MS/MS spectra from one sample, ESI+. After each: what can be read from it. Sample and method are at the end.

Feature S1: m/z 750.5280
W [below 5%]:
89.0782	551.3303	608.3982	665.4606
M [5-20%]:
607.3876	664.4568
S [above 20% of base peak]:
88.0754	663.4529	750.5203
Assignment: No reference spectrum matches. Formula candidates: C39H77NO10P+, score 0.22. Low-mass fragments fit 88.0754 C4H10NO+. Retention time: 19.4 min.

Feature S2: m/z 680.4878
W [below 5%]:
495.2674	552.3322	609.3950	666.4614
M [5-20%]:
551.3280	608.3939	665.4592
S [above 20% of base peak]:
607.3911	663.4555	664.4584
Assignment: [M+NH4]+ of C42H63O4P; best candidate, uncertain: Tris(2,4-di-tert-butylphenyl)phosphate, CC(C)(C)c1ccc(OP(=O)(Oc2ccc(C(C)(C)C)cc2C(C)(C)C)Oc2ccc(C(C)(C)C)cc2C(C)(C)C)c(C(C)(C)C)c1. Confidence 0.67. Retention time: 19.4 min.
Peak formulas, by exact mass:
  551.3280 C34H48O4P+
  607.3911 C38H56O4P+ (loss of C4H11N)
  663.4555 C42H64O4P+ (loss of NH3)
Candidates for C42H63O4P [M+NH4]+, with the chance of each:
  Tris(2,4-di-tert-butylphenyl)phosphate, CC(C)(C)c1ccc(OP(=O)(Oc2ccc(C(C)(C)C)cc2C(C)(C)C)Oc2ccc(C(C)(C)C)cc2C(C)(C)C)c(C(C)(C)C)c1: 67%
  something else: 33%

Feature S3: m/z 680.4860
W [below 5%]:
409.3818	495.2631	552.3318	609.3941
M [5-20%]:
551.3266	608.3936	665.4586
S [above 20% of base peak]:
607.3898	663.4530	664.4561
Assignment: [M+NH4]+ of C42H63O4P; best candidate, uncertain: Tris(2,4-di-tert-butylphenyl)phosphate, CC(C)(C)c1ccc(OP(=O)(Oc2ccc(C(C)(C)C)cc2C(C)(C)C)Oc2ccc(C(C)(C)C)cc2C(C)(C)C)c(C(C)(C)C)c1. Confidence 0.67. Retention time: 19.3 min.
Peak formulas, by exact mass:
  551.3266 C34H48O4P+
  607.3898 C38H56O4P+ (loss of C4H11N)
  663.4530 C42H64O4P+ (loss of NH3)
Candidates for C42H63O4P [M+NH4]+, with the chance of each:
  Tris(2,4-di-tert-butylphenyl)phosphate, CC(C)(C)c1ccc(OP(=O)(Oc2ccc(C(C)(C)C)cc2C(C)(C)C)Oc2ccc(C(C)(C)C)cc2C(C)(C)C)c(C(C)(C)C)c1: 67%
  something else: 33%

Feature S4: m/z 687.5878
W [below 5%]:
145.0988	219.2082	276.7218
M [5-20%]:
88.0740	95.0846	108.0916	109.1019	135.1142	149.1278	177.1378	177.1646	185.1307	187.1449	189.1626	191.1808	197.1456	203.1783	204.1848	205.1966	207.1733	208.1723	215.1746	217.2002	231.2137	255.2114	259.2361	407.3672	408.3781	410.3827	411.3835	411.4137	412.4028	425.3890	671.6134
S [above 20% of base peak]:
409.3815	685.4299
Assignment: Best ion formula, uncertain: C44H79O5+. A better scan would help confirm this. Retention time: 19.4 min.

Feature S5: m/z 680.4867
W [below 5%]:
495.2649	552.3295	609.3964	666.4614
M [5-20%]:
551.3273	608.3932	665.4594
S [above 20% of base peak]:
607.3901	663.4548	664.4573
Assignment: [M+NH4]+ of C42H63O4P; best candidate, uncertain: Tris(2,4-di-tert-butylphenyl)phosphate, CC(C)(C)c1ccc(OP(=O)(Oc2ccc(C(C)(C)C)cc2C(C)(C)C)Oc2ccc(C(C)(C)C)cc2C(C)(C)C)c(C(C)(C)C)c1. Confidence 0.67. Retention time: 19.3 min.
Peak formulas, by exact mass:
  551.3273 C34H48O4P+
  607.3901 C38H56O4P+ (loss of C4H11N)
  663.4548 C42H64O4P+ (loss of NH3)
Candidates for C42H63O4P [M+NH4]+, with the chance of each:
  Tris(2,4-di-tert-butylphenyl)phosphate, CC(C)(C)c1ccc(OP(=O)(Oc2ccc(C(C)(C)C)cc2C(C)(C)C)Oc2ccc(C(C)(C)C)cc2C(C)(C)C)c(C(C)(C)C)c1: 67%
  something else: 33%

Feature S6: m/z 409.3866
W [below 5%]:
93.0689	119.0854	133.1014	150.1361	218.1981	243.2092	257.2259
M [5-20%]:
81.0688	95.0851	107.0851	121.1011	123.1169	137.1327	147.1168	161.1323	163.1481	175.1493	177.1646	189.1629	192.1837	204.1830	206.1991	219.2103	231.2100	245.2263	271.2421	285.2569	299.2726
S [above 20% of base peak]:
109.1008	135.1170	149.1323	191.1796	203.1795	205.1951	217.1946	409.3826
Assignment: Best ion formula, uncertain: C30H49+. A better scan would help confirm this. Confidence 0.86. Retention time: 19.2 min.
Peak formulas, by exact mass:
  81.0688 C6H9+
  93.0689 C7H9+
  95.0851 C7H11+
  107.0851 C8H11+
  109.1008 C8H13+
  119.0854 C9H11+
  121.1011 C9H13+
  123.1169 C9H15+
  133.1014 C10H13+
  135.1170 C10H15+
  137.1327 C10H17+
  147.1168 C11H15+
  149.1323 C11H17+
  161.1323 C12H17+
  163.1481 C12H19+
  175.1493 C13H19+
  177.1646 C13H21+
  189.1629 C14H21+
  191.1796 C14H23+
  203.1795 C15H23+
  205.1951 C15H25+
  217.1946 C16H25+
  219.2103 C16H27+
  231.2100 C17H27+
  243.2092 C18H27+
  245.2263 C18H29+
  257.2259 C19H29+
  271.2421 C20H31+
  285.2569 C21H33+
  299.2726 C22H35+
  409.3826 C30H49+ (precursor)

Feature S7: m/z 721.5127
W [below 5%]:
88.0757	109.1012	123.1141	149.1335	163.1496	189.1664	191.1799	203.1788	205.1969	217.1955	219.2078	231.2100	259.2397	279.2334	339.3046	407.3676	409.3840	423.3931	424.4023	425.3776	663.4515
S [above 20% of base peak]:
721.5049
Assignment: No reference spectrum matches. Formula: undetermined. Low-mass fragments fit 163.1496 C12H19+, 149.1335 C11H17+, 88.0757 C4H10NO+. Retention time: 19.3 min.

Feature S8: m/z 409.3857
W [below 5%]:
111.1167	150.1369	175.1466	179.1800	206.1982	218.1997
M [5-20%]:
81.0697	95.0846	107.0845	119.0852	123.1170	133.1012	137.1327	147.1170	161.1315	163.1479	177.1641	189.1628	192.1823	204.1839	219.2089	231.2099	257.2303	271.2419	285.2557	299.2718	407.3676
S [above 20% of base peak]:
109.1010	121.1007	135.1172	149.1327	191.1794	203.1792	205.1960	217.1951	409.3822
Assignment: Ion formula C30H49+; adduct and structure open. A better scan would help confirm this. Confidence 0.91. Retention time: 19.3 min.
Peak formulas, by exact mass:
  81.0697 C6H9+
  95.0846 C7H11+
  107.0845 C8H11+
  109.1010 C8H13+
  111.1167 C8H15+
  119.0852 C9H11+
  121.1007 C9H13+
  123.1170 C9H15+
  133.1012 C10H13+
  135.1172 C10H15+
  137.1327 C10H17+
  147.1170 C11H15+
  149.1327 C11H17+
  161.1315 C12H17+
  163.1479 C12H19+
  175.1466 C13H19+
  177.1641 C13H21+
  179.1800 C13H23+
  189.1628 C14H21+
  191.1794 C14H23+
  203.1792 C15H23+
  205.1960 C15H25+
  217.1951 C16H25+
  219.2089 C16H27+
  231.2099 C17H27+
  271.2419 C20H31+
  285.2557 C21H33+
  299.2718 C22H35+
  409.3822 C30H49+ (precursor)

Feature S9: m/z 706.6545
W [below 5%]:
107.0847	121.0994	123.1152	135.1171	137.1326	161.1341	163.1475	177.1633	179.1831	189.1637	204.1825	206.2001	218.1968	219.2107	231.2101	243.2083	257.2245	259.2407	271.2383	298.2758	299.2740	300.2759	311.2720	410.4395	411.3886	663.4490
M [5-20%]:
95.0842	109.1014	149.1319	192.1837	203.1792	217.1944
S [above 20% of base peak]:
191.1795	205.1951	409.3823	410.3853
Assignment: Best ion formula, uncertain: C48H84NO2+. A better scan would help confirm this. Confidence 0.73. Retention time: 19.4 min.
Peak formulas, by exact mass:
  95.0842 C7H11+
  109.1014 C8H13+
  135.1171 C10H15+
  149.1319 C11H17+
  191.1795 C14H23+
  203.1792 C15H23+
  205.1951 C15H25+
  217.1944 C16H25+
  219.2107 C16H27+
  409.3823 C30H49+
Candidates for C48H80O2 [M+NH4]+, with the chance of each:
  CCCCCC=CCC=CCCCCCCCC(=O)OC1CCC2(C)C3=C(CCC2C1(C)C)C1(C)CCC(C(C)CCC=C(C)C)C1(C)CC3: 13%
  C=C(C)C1CCC2(C)CCC3(C)C(CCC4C5(C)CCC(OC(=O)CC=CCCCCCCCC=CCCCCC)C(C)(C)C5CCC43C)C12: 11%
  something else: 76%

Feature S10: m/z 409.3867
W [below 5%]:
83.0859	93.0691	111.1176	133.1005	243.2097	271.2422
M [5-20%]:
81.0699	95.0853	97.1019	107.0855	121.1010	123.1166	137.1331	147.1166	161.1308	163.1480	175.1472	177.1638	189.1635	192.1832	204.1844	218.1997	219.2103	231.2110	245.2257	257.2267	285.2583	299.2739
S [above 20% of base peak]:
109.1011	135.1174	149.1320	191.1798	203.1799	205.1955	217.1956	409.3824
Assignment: Best ion formula, uncertain: C30H49+. A better scan would help confirm this. Confidence 0.90. Retention time: 19.3 min.
Peak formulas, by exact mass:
  81.0699 C6H9+
  83.0859 C6H11+
  93.0691 C7H9+
  95.0853 C7H11+
  97.1019 C7H13+
  107.0855 C8H11+
  109.1011 C8H13+
  111.1176 C8H15+
  121.1010 C9H13+
  123.1166 C9H15+
  133.1005 C10H13+
  135.1174 C10H15+
  137.1331 C10H17+
  147.1166 C11H15+
  149.1320 C11H17+
  161.1308 C12H17+
  163.1480 C12H19+
  175.1472 C13H19+
  177.1638 C13H21+
  189.1635 C14H21+
  191.1798 C14H23+
  203.1799 C15H23+
  205.1955 C15H25+
  217.1956 C16H25+
  219.2103 C16H27+
  231.2110 C17H27+
  243.2097 C18H27+
  245.2257 C18H29+
  257.2267 C19H29+
  271.2422 C20H31+
  285.2583 C21H33+
  299.2739 C22H35+
  409.3824 C30H49+ (precursor)

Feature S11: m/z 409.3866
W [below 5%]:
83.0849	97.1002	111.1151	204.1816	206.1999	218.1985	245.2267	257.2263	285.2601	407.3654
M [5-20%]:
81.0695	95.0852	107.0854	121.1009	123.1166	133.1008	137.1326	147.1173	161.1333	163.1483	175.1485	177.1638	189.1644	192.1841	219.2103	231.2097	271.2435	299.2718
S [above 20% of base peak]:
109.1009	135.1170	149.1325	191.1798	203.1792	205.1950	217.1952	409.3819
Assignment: Best ion formula, uncertain: C30H49+. A better scan would help confirm this. Confidence 0.89. Retention time: 19.3 min.
Peak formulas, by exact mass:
  81.0695 C6H9+
  83.0849 C6H11+
  95.0852 C7H11+
  97.1002 C7H13+
  107.0854 C8H11+
  109.1009 C8H13+
  111.1151 C8H15+
  121.1009 C9H13+
  123.1166 C9H15+
  133.1008 C10H13+
  135.1170 C10H15+
  137.1326 C10H17+
  147.1173 C11H15+
  149.1325 C11H17+
  161.1333 C12H17+
  163.1483 C12H19+
  175.1485 C13H19+
  177.1638 C13H21+
  189.1644 C14H21+
  191.1798 C14H23+
  203.1792 C15H23+
  205.1950 C15H25+
  217.1952 C16H25+
  219.2103 C16H27+
  231.2097 C17H27+
  245.2267 C18H29+
  257.2263 C19H29+
  271.2435 C20H31+
  285.2601 C21H33+
  299.2718 C22H35+
  409.3819 C30H49+ (precursor)

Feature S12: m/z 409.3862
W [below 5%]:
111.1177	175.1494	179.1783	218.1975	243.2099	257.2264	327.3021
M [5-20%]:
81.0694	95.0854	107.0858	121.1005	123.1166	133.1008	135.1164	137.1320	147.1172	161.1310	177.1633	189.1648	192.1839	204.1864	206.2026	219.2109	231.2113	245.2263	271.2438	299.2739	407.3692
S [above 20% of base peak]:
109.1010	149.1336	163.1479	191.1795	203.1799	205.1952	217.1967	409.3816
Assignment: Best ion formula, uncertain: C30H49+. A better scan would help confirm this. Confidence 0.88. Retention time: 19.4 min.
Peak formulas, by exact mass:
  81.0694 C6H9+
  95.0854 C7H11+
  107.0858 C8H11+
  109.1010 C8H13+
  111.1177 C8H15+
  121.1005 C9H13+
  123.1166 C9H15+
  133.1008 C10H13+
  135.1164 C10H15+
  137.1320 C10H17+
  147.1172 C11H15+
  149.1336 C11H17+
  161.1310 C12H17+
  163.1479 C12H19+
  175.1494 C13H19+
  177.1633 C13H21+
  179.1783 C13H23+
  189.1648 C14H21+
  191.1795 C14H23+
  203.1799 C15H23+
  205.1952 C15H25+
  217.1967 C16H25+
  219.2109 C16H27+
  231.2113 C17H27+
  243.2099 C18H27+
  245.2263 C18H29+
  257.2264 C19H29+
  271.2438 C20H31+
  299.2739 C22H35+
  327.3021 C24H39+ (loss of C6H10)
  409.3816 C30H49+ (precursor)

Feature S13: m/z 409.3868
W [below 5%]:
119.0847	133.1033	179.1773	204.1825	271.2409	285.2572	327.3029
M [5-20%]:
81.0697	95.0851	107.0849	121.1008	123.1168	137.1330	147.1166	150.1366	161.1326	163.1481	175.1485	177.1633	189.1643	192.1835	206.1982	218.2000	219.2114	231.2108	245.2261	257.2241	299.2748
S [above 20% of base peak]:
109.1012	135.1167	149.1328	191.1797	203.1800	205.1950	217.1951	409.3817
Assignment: Best ion formula, uncertain: C30H49+. A better scan would help confirm this. Confidence 0.84. Retention time: 19.3 min.
Peak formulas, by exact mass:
  81.0697 C6H9+
  95.0851 C7H11+
  107.0849 C8H11+
  109.1012 C8H13+
  119.0847 C9H11+
  121.1008 C9H13+
  123.1168 C9H15+
  135.1167 C10H15+
  137.1330 C10H17+
  147.1166 C11H15+
  149.1328 C11H17+
  161.1326 C12H17+
  163.1481 C12H19+
  175.1485 C13H19+
  177.1633 C13H21+
  179.1773 C13H23+
  189.1643 C14H21+
  191.1797 C14H23+
  203.1800 C15H23+
  205.1950 C15H25+
  217.1951 C16H25+
  219.2114 C16H27+
  231.2108 C17H27+
  245.2261 C18H29+
  257.2241 C19H29+
  271.2409 C20H31+
  285.2572 C21H33+
  299.2748 C22H35+
  327.3029 C24H39+ (loss of C6H10)
  409.3817 C30H49+ (precursor)

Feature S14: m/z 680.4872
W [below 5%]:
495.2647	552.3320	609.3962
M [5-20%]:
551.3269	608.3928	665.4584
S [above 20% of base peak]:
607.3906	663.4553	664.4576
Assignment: [M+NH4]+ of C42H63O4P; best candidate, uncertain: Tris(2,4-di-tert-butylphenyl)phosphate, CC(C)(C)c1ccc(OP(=O)(Oc2ccc(C(C)(C)C)cc2C(C)(C)C)Oc2ccc(C(C)(C)C)cc2C(C)(C)C)c(C(C)(C)C)c1. Confidence 0.67. Retention time: 19.4 min.
Peak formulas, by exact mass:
  551.3269 C34H48O4P+
  607.3906 C38H56O4P+ (loss of C4H11N)
  663.4553 C42H64O4P+ (loss of NH3)
Candidates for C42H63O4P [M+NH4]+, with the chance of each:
  Tris(2,4-di-tert-butylphenyl)phosphate, CC(C)(C)c1ccc(OP(=O)(Oc2ccc(C(C)(C)C)cc2C(C)(C)C)Oc2ccc(C(C)(C)C)cc2C(C)(C)C)c(C(C)(C)C)c1: 67%
  something else: 33%

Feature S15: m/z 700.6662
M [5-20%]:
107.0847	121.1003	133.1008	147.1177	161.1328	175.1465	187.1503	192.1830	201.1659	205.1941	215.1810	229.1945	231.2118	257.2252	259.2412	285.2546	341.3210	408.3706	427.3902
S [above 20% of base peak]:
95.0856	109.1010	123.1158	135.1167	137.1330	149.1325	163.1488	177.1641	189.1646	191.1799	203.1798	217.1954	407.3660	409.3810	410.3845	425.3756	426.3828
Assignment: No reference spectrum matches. Formula: undetermined. Low-mass fragments fit 163.1488 C12H19+, 137.1330 C10H17+. Retention time: 19.3 min.

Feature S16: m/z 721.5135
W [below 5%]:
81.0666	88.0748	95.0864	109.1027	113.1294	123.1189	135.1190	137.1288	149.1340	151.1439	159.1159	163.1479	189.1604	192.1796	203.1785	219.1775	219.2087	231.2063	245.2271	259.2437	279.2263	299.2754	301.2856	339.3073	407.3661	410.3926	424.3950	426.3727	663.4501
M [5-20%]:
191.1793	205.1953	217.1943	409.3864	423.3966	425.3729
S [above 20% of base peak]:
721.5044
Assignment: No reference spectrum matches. Formula: undetermined. Low-mass fragments fit 149.1340 C11H17+, 109.1027 C8H13+, 95.0864 C7H11+, 88.0748 C4H10NO+. Retention time: 19.4 min.

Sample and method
Organism or sample type: Euphorbia abdelkuri
Acquired on: Maxis II q-TOF
Preparation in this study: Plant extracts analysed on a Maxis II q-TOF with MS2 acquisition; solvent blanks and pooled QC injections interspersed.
Project: Various plant parts
Repository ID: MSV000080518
